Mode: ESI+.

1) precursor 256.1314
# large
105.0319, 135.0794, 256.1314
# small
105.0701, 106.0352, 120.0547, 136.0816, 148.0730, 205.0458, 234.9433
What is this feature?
Composition C16H18NO2+; not identified further. A better scan would help confirm this. Confidence 0.95. RT 278 s.
Annotated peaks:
m/z 135.0794 C9H11O+
m/z 256.1314 precursor

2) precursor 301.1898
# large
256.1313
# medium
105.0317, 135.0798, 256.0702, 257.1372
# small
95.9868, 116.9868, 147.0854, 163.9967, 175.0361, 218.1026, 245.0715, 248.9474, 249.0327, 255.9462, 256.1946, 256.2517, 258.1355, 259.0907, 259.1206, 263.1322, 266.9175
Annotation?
Likely formula C18H24N2O2 ([M+H]+, ion C18H25N2O2+). A better scan would help confirm this. Confidence 0.81. RT 278 s.
Annotated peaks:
m/z 135.0798 C9H11O+
m/z 256.1313 C16H18NO2+ loss of C2H7N
Ranked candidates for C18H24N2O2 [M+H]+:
0.32 N-[4-[5-[(dimethylamino)methyl]furan-2-yl]butyl]benzamide, CN(C)Cc1ccc(CCCCNC(=O)c2ccccc2)o1
0.68 something else

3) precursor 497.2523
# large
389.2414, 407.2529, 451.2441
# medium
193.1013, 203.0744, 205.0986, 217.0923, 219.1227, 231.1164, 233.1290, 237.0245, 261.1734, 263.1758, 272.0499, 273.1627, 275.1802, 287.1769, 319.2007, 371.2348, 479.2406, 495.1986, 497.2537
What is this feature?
Ion formula probably C29H37O7+. A better scan would help confirm this. Some main peaks are unassigned, so the spectrum may be mixed. RT 280 s.

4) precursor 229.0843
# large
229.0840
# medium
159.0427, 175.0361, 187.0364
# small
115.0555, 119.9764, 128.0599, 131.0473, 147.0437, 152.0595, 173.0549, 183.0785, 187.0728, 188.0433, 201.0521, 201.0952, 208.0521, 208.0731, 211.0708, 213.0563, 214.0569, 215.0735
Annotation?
Composition C14H13O3+; not identified further. A better scan would help confirm this. RT 283 s.

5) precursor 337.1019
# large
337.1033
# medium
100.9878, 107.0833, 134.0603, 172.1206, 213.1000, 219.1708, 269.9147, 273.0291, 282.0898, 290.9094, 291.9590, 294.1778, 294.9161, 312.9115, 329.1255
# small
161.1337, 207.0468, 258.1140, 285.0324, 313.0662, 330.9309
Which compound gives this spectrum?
Ion formula probably C18H18NaO5+. This ion alone may not settle the call. RT 287 s.

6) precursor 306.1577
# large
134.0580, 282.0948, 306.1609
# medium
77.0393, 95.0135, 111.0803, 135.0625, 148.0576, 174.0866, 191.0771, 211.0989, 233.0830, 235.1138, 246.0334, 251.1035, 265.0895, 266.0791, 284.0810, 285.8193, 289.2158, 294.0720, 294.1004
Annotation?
Composition C19H20N3O+; not identified further. A better scan would help confirm this. Some main peaks are unassigned, so the spectrum may be mixed. RT 289 s.

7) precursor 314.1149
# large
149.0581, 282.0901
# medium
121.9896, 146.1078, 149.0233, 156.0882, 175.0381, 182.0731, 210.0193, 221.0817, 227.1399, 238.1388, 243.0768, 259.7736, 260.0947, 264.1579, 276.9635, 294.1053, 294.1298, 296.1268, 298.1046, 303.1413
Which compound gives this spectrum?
Mass differences fit CH4O to 282.0901, C5H8O4 to 182.0731. Formula: undetermined. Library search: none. RT 291 s.

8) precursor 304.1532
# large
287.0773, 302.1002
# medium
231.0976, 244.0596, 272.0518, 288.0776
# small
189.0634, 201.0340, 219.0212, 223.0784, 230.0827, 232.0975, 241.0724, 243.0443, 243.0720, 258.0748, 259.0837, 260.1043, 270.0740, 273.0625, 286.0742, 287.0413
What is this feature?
Ion formula probably C17H22NO4+. A better scan would help confirm this. Some main peaks are unassigned, so the spectrum may be mixed. RT 293 s.

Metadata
Sample origin: Citrus sinensis
Acquired on: maXis 4G
Preparation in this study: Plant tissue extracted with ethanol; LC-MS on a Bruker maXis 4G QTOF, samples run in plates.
Material: Leaf
Genotype: rootstock: Sour Orange
Strain: Parson Brown
Hlb disease rating: 2
Health: Unclassified
Data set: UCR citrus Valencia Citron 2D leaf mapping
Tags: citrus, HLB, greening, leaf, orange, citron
